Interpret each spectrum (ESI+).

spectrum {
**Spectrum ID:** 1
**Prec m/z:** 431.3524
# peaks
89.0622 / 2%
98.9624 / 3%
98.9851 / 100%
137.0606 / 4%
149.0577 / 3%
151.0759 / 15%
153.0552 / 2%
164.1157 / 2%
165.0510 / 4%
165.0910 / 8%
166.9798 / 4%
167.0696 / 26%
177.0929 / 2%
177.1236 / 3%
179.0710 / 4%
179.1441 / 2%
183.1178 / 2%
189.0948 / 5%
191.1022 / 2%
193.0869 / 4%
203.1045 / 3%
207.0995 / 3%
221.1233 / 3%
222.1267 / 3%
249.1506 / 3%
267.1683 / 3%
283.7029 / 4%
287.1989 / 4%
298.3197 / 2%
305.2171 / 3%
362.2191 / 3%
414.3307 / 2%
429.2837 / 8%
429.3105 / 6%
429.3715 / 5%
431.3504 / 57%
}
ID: Tentative composition C28H47O3+. This scan alone may not settle the call. Some main peaks are unassigned, so the spectrum may be mixed. tR 539 s.

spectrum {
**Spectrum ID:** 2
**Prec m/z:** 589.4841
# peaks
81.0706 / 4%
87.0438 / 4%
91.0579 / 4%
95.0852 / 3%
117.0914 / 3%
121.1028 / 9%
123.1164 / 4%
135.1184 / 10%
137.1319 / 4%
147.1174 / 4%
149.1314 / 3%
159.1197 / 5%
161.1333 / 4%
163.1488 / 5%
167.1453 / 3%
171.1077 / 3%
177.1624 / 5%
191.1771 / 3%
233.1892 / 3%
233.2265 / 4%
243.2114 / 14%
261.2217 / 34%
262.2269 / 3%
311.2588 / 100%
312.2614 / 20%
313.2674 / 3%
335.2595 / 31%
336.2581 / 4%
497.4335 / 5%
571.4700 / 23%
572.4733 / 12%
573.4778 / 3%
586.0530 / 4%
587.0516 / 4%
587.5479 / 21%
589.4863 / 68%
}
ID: Precursor loses H2O to 571.4700. By mass alone: 163.1488 C12H19+. tR 540 s.

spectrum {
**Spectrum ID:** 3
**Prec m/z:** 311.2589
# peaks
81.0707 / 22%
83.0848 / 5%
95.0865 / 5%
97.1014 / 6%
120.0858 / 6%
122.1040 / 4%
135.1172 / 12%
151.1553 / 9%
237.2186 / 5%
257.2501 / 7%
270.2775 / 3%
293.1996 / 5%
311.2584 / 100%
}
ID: The ion is C19H35O3+. May be an in-source fragment. tR 540 s.

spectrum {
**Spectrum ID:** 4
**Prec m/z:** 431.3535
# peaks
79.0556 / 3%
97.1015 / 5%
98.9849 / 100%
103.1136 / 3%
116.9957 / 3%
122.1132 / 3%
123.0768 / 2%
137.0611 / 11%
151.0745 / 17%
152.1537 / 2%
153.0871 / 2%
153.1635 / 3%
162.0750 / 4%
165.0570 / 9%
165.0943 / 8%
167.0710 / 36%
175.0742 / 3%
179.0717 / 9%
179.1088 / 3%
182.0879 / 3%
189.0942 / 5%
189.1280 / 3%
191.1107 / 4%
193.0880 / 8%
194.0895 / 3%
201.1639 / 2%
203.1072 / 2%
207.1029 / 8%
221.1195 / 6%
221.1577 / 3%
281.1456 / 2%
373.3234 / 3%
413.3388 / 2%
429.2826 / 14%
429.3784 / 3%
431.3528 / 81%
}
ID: Tentative composition C28H47O3+. This scan alone may not settle the call. tR 540 s.

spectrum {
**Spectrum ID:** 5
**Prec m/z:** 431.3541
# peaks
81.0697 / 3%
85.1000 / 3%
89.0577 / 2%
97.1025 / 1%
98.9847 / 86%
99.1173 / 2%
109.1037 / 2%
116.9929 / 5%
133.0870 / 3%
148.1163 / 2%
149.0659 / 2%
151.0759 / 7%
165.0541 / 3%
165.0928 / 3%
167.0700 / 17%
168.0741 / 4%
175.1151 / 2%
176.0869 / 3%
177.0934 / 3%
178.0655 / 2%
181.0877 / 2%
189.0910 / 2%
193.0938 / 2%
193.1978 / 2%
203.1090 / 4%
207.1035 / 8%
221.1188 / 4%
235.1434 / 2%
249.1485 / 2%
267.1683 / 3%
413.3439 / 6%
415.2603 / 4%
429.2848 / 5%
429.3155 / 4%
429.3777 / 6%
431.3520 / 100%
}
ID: Tentative composition C28H47O3+. This scan alone may not settle the call. tR 544 s.

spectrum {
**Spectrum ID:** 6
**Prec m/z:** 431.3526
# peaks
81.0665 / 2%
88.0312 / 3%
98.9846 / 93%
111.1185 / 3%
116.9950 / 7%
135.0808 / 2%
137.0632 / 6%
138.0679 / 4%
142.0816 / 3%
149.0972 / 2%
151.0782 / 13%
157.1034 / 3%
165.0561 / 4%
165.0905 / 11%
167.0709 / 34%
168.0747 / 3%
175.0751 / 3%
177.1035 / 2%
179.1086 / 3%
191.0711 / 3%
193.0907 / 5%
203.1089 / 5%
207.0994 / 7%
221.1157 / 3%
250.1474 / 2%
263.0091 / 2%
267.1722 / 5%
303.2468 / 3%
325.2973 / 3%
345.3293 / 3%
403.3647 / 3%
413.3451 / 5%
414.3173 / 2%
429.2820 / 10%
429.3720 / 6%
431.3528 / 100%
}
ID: Tentative composition C28H47O3+. This scan alone may not settle the call. tR 544 s.

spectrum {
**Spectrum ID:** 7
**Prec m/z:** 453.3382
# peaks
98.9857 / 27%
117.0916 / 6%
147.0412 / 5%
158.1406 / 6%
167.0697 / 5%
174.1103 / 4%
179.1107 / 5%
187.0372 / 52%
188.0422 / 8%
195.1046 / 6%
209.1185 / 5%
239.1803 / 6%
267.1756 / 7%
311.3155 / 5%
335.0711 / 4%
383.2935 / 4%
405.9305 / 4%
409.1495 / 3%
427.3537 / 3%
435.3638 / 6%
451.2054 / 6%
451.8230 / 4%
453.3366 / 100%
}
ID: Tentative composition C30H45O3+. This scan alone may not settle the call. tR 545 s.

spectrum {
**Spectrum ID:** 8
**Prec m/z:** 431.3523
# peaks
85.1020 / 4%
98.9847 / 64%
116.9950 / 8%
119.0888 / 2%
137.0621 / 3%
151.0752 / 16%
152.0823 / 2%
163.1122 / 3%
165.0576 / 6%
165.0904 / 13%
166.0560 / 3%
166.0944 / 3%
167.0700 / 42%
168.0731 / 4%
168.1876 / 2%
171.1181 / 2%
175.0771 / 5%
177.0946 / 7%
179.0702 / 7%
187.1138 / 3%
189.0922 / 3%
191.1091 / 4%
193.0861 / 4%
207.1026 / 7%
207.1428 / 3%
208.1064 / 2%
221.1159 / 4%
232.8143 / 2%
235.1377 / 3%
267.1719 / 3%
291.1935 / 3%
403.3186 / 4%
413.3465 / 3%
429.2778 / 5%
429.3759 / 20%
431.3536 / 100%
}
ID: Tentative composition C28H47O3+. This scan alone may not settle the call. tR 545 s.

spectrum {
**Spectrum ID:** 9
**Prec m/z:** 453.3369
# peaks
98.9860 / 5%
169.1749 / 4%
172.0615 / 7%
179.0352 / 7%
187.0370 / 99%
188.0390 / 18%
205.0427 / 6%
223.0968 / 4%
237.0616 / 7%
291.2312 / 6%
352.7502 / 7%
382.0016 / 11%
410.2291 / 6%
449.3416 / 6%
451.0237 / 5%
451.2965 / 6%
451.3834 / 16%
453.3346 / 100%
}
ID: The ion is C30H45O3+. This scan alone may not settle the call. Some main peaks are unassigned, so the spectrum may be mixed. tR 546 s.

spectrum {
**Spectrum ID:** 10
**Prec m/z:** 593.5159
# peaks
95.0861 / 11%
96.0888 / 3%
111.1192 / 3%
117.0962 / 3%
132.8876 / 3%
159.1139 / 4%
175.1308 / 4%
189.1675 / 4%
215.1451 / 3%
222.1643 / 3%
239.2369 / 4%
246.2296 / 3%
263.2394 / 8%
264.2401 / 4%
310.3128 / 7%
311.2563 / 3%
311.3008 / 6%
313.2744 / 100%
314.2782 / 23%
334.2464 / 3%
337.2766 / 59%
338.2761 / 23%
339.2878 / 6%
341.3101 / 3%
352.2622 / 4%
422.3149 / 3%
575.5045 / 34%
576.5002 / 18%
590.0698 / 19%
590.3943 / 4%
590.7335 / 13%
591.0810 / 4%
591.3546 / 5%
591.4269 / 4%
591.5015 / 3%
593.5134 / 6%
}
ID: The ion is C37H69O5+. This scan alone may not settle the call. tR 546 s.

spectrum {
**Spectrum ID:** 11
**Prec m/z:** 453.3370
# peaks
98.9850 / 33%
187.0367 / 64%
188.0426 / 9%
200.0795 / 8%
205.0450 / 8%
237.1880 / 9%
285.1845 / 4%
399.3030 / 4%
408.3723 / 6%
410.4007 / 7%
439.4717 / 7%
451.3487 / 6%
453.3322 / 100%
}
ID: The ion is C30H45O3+. This scan alone may not settle the call. tR 546 s.

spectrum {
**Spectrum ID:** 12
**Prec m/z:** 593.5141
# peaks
85.1010 / 4%
87.0448 / 3%
123.1223 / 3%
124.0078 / 6%
146.1165 / 4%
158.1597 / 3%
161.1336 / 3%
179.1779 / 4%
207.1318 / 3%
239.2359 / 3%
245.2294 / 8%
257.2502 / 3%
263.2349 / 4% C18H31O+
264.2435 / 3%
310.3074 / 6%
311.3075 / 4%
313.2740 / 100% C19H37O3+
314.2781 / 17%
327.3351 / 4%
337.1986 / 3%
337.2756 / 54%
338.2736 / 9%
352.2590 / 7%
353.2538 / 3%
575.5035 / 34% C37H67O4+ loss of H2O
576.5084 / 15%
577.5048 / 4%
590.0671 / 11%
590.3544 / 3%
590.3990 / 14%
590.4507 / 5%
590.4883 / 6%
590.7446 / 5%
591.0560 / 3%
591.4449 / 3%
593.5086 / 6% precursor
}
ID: Tentative composition C37H69O5+. tR 547 s.

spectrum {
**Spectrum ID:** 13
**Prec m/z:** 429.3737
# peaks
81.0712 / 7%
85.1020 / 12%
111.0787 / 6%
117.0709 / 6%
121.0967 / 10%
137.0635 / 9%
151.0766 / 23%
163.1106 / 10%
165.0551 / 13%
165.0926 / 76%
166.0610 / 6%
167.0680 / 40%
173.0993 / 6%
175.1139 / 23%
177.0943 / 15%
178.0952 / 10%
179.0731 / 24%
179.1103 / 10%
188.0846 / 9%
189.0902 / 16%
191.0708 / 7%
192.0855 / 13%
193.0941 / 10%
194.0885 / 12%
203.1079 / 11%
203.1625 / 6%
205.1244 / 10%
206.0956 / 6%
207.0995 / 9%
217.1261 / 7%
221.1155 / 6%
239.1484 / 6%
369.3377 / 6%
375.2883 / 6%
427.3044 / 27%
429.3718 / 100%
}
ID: The ion is C29H49O2+. This scan alone may not settle the call. tR 547 s.

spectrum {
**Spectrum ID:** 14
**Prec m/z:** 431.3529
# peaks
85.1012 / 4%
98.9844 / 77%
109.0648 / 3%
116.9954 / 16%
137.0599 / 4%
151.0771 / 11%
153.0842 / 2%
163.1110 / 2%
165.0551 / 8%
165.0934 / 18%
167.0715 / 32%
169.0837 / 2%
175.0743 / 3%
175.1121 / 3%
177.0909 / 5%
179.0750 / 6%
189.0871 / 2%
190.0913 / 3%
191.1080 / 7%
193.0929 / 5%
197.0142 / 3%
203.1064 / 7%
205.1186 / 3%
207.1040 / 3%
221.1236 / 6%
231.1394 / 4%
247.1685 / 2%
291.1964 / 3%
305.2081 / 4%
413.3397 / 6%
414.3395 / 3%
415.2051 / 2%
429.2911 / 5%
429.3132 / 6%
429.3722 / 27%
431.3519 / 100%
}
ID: Tentative composition C28H47O3+. This scan alone may not settle the call. Some main peaks are unassigned, so the spectrum may be mixed. tR 548 s.

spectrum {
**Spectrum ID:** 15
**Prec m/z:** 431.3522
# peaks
81.0716 / 2%
85.0999 / 3%
98.9849 / 18%
123.0821 / 1%
137.0589 / 3% C8H9O2+
151.0759 / 10% C9H11O2+
152.0823 / 1%
159.0793 / 2% C11H11O+
165.0564 / 7%
165.0919 / 6%
165.1670 / 2%
167.0707 / 34% C9H11O3+
168.0722 / 2%
175.0763 / 1%
177.0931 / 3%
179.0693 / 4% C10H11O3+
179.1091 / 2%
181.0872 / 3%
189.0923 / 2%
191.1071 / 1%
193.0869 / 5%
203.1065 / 3% C13H15O2+
207.1013 / 5% C12H15O3+
208.1089 / 1%
221.1149 / 3%
235.1340 / 3%
249.1481 / 1%
267.1742 / 3%
277.1837 / 1%
277.2852 / 2%
305.2148 / 2%
403.3503 / 1%
413.3403 / 4% C28H45O2+ loss of H2O
429.2812 / 1%
429.3767 / 5%
431.3520 / 100% precursor
}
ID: Tentative composition C28H47O3+. This scan alone may not settle the call. Confidence 0.86. tR 550 s.

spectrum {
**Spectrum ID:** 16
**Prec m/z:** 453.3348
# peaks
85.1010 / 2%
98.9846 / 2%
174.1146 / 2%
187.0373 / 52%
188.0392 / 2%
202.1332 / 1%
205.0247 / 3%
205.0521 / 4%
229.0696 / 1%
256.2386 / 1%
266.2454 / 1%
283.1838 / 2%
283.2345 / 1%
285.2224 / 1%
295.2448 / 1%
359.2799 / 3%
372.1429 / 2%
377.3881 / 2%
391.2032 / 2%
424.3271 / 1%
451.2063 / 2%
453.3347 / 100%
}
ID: Tentative composition C30H45O3+. This scan alone may not settle the call. tR 550 s.

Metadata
Sample origin: Homo sapiens
Acquired on: maXis
Study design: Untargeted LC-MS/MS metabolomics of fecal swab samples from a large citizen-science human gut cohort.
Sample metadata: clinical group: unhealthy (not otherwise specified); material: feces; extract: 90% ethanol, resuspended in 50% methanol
Data set: AmericanGut3K dataset
MassIVE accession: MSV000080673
